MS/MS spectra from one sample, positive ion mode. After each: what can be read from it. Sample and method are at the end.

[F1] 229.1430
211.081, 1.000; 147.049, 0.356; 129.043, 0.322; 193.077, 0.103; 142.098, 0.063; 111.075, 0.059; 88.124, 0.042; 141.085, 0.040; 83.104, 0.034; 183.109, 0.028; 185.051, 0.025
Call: Tentative composition C12H21O4+. This scan alone may not settle the call. Some main peaks are unassigned, so the spectrum may be mixed. Retention 5.4 min.

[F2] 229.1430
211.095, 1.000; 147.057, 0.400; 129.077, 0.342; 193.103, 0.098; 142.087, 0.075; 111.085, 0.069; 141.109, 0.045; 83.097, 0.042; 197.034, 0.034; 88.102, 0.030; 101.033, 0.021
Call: Tentative composition C12H21O4+. This scan alone may not settle the call. Some main peaks are unassigned, so the spectrum may be mixed. Retention 5.3 min.

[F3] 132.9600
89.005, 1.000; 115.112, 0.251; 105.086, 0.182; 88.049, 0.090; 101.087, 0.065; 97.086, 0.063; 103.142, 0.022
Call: Likely inorganic or metal-containing ion. This scan alone may not settle the call. Retention 5.5 min.

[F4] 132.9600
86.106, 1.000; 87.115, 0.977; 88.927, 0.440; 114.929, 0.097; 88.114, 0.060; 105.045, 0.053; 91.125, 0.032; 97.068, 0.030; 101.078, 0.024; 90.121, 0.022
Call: Likely inorganic or metal-containing ion. This scan alone may not settle the call. Retention 5.3 min.

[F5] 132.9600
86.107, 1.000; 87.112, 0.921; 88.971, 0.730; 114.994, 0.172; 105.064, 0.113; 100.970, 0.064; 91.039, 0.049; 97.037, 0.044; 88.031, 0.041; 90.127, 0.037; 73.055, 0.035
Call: Likely inorganic or metal-containing ion. This scan alone may not settle the call. Retention 5.4 min.

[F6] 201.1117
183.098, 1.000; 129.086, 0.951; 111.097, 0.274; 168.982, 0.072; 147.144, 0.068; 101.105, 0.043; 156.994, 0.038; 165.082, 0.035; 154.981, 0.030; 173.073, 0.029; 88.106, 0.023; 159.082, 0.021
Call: Tentative composition C10H17O4+. This scan alone may not settle the call. Some main peaks are unassigned, so the spectrum may be mixed. Retention 5.5 min.

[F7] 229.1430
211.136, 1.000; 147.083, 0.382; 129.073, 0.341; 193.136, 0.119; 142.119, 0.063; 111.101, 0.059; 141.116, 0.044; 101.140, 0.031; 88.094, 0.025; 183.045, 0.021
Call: Tentative composition C12H21O4+. This scan alone may not settle the call. Retention 5.4 min.

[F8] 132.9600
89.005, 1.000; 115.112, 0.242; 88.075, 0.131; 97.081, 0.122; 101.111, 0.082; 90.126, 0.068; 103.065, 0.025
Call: Likely inorganic or metal-containing ion. This scan alone may not settle the call. Retention 5.3 min.

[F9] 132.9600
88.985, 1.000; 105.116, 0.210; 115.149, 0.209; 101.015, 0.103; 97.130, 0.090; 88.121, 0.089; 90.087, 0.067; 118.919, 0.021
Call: Likely inorganic or metal-containing ion. This scan alone may not settle the call. Retention 5.3 min.

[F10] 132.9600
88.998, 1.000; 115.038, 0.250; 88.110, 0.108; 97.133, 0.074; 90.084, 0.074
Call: Likely inorganic or metal-containing ion. This scan alone may not settle the call. Retention 5.4 min.

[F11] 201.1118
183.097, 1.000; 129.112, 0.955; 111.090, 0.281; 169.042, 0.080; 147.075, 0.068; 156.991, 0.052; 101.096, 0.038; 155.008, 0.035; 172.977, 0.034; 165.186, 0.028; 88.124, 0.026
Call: Tentative composition C10H17O4+. This scan alone may not settle the call. Some main peaks are unassigned, so the spectrum may be mixed. Retention 5.3 min.

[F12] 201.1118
183.109, 1.000; 129.070, 0.978 "C10H9+ loss of H8O4"; 111.117, 0.291 "C8H15+ loss of C2H2O4"; 169.009, 0.088; 147.088, 0.075; 157.016, 0.044; 155.025, 0.038; 101.118, 0.036; 173.068, 0.031; 165.093, 0.025; 153.140, 0.023
Call: Tentative composition C10H17O4+. This scan alone may not settle the call. Retention 5.4 min.

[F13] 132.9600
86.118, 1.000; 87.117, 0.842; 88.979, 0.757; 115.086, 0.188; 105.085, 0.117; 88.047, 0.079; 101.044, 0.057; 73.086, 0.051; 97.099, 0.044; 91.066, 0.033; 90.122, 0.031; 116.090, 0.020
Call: Likely inorganic or metal-containing ion. This scan alone may not settle the call. Retention 5.4 min.

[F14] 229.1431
211.133, 1.000 "C12H19O3+ loss of H2O"; 147.065, 0.403 "C6H11O4+ loss of C6H10"; 129.069, 0.332 "C10H9+"; 193.118, 0.107; 111.092, 0.069; 142.105, 0.047; 141.121, 0.041; 101.098, 0.031; 88.120, 0.029; 183.098, 0.028; 185.044, 0.025; 197.018, 0.022
Call: Tentative composition C12H21O4+. This scan alone may not settle the call. Retention 5.5 min.

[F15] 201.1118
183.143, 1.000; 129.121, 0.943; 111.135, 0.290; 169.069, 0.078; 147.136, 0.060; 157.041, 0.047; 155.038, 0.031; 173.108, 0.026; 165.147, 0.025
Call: Tentative composition C10H17O4+. This scan alone may not settle the call. Some main peaks are unassigned, so the spectrum may be mixed. Retention 5.5 min.

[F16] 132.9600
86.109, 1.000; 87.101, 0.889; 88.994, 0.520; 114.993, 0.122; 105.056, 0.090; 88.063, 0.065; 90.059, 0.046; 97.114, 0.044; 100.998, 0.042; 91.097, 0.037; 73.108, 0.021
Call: Likely inorganic or metal-containing ion. This scan alone may not settle the call. Retention 5.4 min.

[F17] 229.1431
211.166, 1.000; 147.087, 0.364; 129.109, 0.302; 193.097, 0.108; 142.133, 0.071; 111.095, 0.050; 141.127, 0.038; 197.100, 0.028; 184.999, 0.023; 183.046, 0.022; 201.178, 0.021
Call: The ion is C12H21O4+. This scan alone may not settle the call. Some main peaks are unassigned, so the spectrum may be mixed. Retention 5.3 min.

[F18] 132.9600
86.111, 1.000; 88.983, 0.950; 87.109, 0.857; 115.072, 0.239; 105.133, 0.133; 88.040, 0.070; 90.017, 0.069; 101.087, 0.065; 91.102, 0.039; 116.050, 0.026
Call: Likely inorganic or metal-containing ion. This scan alone may not settle the call. Retention 5.5 min.

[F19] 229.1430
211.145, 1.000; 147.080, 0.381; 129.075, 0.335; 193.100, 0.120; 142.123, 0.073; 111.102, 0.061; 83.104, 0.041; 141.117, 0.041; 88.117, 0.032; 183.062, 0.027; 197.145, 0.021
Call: Tentative composition C12H21O4+. This scan alone may not settle the call. Some main peaks are unassigned, so the spectrum may be mixed. Retention 5.4 min.

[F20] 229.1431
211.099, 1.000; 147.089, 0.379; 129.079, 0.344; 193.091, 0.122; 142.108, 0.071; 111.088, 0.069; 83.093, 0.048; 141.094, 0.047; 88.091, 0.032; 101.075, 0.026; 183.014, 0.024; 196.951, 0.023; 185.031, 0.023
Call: The ion is C12H21O4+. This scan alone may not settle the call. Some main peaks are unassigned, so the spectrum may be mixed. Retention 5.5 min.

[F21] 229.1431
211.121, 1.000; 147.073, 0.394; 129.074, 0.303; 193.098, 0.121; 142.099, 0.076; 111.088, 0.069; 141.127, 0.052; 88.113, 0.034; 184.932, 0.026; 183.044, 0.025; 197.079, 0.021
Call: Tentative composition C12H21O4+. This scan alone may not settle the call. Some main peaks are unassigned, so the spectrum may be mixed. Retention 5.4 min.

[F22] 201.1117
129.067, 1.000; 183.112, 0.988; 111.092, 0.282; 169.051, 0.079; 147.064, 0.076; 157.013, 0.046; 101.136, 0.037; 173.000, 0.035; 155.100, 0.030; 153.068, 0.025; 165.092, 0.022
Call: Tentative composition C10H17O4+. This scan alone may not settle the call. Some main peaks are unassigned, so the spectrum may be mixed. Retention 5.3 min.

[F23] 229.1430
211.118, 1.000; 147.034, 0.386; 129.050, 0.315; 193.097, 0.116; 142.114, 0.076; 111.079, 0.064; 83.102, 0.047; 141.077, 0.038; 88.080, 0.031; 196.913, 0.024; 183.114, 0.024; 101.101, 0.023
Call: The ion is C12H21O4+. This scan alone may not settle the call. Some main peaks are unassigned, so the spectrum may be mixed. Retention 5.3 min.

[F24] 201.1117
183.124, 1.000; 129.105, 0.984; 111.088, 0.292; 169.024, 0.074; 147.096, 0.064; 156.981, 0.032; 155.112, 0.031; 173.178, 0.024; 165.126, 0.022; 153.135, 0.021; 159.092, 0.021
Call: Tentative composition C10H17O4+. This scan alone may not settle the call. Some main peaks are unassigned, so the spectrum may be mixed. Retention 5.3 min.

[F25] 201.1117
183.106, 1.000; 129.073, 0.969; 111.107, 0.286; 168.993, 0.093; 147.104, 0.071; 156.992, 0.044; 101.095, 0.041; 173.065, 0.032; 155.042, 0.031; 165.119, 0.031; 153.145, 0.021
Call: Tentative composition C10H17O4+. This scan alone may not settle the call. Some main peaks are unassigned, so the spectrum may be mixed. Retention 5.4 min.

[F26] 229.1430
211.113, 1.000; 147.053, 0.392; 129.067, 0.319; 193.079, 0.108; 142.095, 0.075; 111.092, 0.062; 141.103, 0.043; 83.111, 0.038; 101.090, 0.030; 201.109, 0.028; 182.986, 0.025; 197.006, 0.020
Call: The ion is C12H21O4+. This scan alone may not settle the call. Some main peaks are unassigned, so the spectrum may be mixed. Retention 5.3 min.

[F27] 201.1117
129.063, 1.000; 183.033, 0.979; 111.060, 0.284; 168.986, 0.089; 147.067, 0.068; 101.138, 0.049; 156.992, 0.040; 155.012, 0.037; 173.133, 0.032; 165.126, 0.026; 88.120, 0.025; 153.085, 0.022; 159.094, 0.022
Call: Tentative composition C10H17O4+. This scan alone may not settle the call. Some main peaks are unassigned, so the spectrum may be mixed. Retention 5.4 min.

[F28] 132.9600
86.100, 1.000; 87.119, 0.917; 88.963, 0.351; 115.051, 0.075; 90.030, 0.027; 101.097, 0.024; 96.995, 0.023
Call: Likely inorganic or metal-containing ion. This scan alone may not settle the call. Retention 5.3 min.

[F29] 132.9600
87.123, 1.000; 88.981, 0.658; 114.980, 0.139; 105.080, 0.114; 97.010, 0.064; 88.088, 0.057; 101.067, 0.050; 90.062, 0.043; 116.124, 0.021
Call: Likely inorganic or metal-containing ion. This scan alone may not settle the call. Retention 5.4 min.

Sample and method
Species: Homo sapiens
MS platform: LTQ Orbitrap Velos (Thermo Scientific)
Preparation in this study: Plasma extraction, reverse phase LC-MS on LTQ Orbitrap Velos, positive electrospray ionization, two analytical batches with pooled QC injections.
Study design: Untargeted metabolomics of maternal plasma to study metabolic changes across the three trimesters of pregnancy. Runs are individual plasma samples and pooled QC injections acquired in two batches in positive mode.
Material: maternal plasma
Project: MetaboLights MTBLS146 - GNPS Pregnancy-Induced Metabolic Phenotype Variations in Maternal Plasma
